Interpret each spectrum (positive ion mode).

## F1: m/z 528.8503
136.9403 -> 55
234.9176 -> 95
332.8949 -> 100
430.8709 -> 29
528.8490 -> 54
Likely inorganic or metal-containing ion. Elutes at 25 s.

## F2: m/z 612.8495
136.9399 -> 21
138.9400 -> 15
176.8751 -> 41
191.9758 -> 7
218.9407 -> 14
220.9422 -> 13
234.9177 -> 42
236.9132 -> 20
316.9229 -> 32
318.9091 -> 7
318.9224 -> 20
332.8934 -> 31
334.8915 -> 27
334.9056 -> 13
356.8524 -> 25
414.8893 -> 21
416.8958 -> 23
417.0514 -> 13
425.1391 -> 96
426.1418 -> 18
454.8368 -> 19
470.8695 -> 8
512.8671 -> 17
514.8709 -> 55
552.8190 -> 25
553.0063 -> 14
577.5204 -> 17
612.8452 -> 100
Likely inorganic or metal-containing ion. A better scan would help confirm this. Elutes at 29 s.

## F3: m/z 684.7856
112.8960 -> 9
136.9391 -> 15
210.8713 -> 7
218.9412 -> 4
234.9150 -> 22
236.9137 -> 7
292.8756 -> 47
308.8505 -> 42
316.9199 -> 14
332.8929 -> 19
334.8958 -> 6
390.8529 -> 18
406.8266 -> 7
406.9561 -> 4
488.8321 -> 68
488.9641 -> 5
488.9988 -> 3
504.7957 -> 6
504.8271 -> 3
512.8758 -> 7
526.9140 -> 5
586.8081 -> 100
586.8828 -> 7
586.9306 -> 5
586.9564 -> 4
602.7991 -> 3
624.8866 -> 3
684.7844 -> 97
Likely inorganic or metal-containing ion. Elutes at 26 s.

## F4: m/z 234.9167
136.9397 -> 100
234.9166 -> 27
Likely salt cluster ion: C2H6O6PK2+. A better scan would help confirm this. Elutes at 30 s.

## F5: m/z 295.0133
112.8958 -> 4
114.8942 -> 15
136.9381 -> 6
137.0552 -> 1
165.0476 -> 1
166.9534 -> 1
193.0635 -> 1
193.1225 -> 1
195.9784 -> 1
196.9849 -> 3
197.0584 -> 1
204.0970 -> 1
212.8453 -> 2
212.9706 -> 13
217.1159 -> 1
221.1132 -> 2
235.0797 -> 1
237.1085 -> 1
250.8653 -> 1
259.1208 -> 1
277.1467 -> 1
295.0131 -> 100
Likely inorganic or metal-containing ion. Elutes at 27 s.

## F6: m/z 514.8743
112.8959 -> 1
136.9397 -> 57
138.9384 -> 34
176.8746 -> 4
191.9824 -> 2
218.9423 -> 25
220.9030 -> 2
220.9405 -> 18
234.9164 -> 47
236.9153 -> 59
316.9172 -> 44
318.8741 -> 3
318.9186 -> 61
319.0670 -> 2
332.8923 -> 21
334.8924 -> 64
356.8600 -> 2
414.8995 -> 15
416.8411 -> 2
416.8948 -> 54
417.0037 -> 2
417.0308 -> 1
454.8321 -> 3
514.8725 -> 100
Likely inorganic or metal-containing ion. Elutes at 25 s.

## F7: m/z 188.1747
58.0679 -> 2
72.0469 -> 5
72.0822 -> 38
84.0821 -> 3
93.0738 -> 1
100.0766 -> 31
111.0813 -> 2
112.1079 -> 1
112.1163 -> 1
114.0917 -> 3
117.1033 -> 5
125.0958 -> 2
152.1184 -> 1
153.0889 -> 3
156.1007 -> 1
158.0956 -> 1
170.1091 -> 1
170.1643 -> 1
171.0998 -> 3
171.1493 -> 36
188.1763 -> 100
Composition C9H22N3O+; not identified further. Likely class: Carboximidic acids and derivatives. A better scan would help confirm this. Elutes at 29 s.
Assigned peaks: m/z 100.0766 C5H10NO+; m/z 114.0917 C6H12NO+; m/z 117.1033 C5H13N2O+; m/z 171.1493 C9H19N2O+; m/z 188.1763 precursor

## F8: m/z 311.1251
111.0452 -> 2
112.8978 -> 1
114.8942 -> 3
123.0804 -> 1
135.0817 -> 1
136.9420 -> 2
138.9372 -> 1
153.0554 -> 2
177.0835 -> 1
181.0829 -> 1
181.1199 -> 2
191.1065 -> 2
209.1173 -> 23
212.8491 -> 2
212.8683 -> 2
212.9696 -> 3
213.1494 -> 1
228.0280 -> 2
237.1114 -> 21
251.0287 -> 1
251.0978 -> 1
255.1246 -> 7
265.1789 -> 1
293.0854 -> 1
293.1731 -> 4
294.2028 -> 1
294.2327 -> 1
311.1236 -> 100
Fragments with one fitting formula: 153.0554 C8H9O3+, 111.0452 C6H7O2+. Elutes at 30 s.

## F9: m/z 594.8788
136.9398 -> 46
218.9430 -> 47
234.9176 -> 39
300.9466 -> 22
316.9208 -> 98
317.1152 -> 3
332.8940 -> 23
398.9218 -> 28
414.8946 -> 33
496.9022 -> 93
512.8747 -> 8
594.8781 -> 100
Likely inorganic or metal-containing ion. Elutes at 26 s.

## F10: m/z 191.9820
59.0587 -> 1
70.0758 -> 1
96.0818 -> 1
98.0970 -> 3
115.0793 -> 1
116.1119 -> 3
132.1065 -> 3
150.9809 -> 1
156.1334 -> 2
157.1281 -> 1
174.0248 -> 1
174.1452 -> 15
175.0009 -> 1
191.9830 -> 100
No confident match or formula. Elutes at 27 s.

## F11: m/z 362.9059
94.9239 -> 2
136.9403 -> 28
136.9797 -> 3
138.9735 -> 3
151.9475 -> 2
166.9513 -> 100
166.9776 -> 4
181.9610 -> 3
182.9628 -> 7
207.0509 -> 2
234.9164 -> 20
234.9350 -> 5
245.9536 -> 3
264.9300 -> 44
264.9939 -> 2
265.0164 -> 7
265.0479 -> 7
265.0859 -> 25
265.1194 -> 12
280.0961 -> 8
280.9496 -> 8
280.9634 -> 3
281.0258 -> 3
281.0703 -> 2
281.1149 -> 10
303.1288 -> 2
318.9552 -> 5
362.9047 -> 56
Likely inorganic or metal-containing ion. Elutes at 28 s.

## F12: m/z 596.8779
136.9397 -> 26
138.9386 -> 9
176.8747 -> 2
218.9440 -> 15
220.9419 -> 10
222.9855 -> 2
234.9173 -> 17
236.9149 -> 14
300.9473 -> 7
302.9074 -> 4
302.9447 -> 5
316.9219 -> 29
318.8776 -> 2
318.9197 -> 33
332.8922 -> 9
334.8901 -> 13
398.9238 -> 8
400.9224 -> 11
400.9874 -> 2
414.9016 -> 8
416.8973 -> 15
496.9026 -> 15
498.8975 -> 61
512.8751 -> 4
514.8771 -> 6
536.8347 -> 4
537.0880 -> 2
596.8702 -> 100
Likely inorganic or metal-containing ion. Elutes at 26 s.

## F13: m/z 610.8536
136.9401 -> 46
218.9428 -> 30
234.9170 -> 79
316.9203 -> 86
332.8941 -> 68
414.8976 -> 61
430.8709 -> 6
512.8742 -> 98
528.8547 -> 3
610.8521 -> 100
Likely inorganic or metal-containing ion. Elutes at 26 s.

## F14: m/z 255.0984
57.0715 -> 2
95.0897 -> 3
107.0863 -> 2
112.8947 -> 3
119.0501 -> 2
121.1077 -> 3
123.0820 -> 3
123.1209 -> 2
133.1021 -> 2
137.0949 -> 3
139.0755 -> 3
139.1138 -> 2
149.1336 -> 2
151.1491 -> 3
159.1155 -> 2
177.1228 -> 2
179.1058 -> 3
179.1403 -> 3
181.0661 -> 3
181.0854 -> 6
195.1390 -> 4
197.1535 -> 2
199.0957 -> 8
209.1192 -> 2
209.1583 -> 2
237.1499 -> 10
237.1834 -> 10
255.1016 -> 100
Fragments with one fitting formula: 133.1021 C10H13+, 107.0863 C8H11+. Elutes at 30 s.

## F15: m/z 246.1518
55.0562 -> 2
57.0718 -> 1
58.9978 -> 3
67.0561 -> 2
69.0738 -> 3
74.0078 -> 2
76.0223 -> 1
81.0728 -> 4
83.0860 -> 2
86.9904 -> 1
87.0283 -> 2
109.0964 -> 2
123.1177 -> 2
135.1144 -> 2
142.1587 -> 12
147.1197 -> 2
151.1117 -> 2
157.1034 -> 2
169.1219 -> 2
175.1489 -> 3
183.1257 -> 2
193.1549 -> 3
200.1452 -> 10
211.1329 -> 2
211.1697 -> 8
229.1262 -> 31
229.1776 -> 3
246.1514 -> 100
Tentatively 2-octyl-1,3-thiazolidine-4-carboxylic acid, CCCCCCCCC1NC(C(=O)O)CS1 (C12H23NO2S, [M+H]+). Elutes at 32 s.
Possible structures for C12H23NO2S [M+H]+ (probability): 2-octyl-1,3-thiazolidine-4-carboxylic acid, CCCCCCCCC1NC(C(=O)O)CS1: 0.66; other: 0.34
Assigned peaks: m/z 76.0223 C2H6NS+; m/z 83.0860 C6H11+; m/z 86.9904 C3H3OS+; m/z 123.1177 C9H15+; m/z 142.1587 C9H20N+; m/z 147.1197 C8H19S+; m/z 151.1117 C10H15O+; m/z 157.1034 C9H17S+; m/z 169.1219 C10H17O2+; m/z 229.1262 C12H21O2S+; m/z 246.1514 precursor

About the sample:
Study design: Lipidomics of HuH-7_Lok liver cells with stable overexpression of NAFLD-associated genes (TM6SF2 wild type and E167K variant) or antisense knockdown, grown in delipidated serum medium and loaded with oleic acid. The design compares variant and wild-type overexpression with vector controls, and knockdown with scrambled controls.
Run type: pooled QC
Method: positive mode QTOF
Dataset: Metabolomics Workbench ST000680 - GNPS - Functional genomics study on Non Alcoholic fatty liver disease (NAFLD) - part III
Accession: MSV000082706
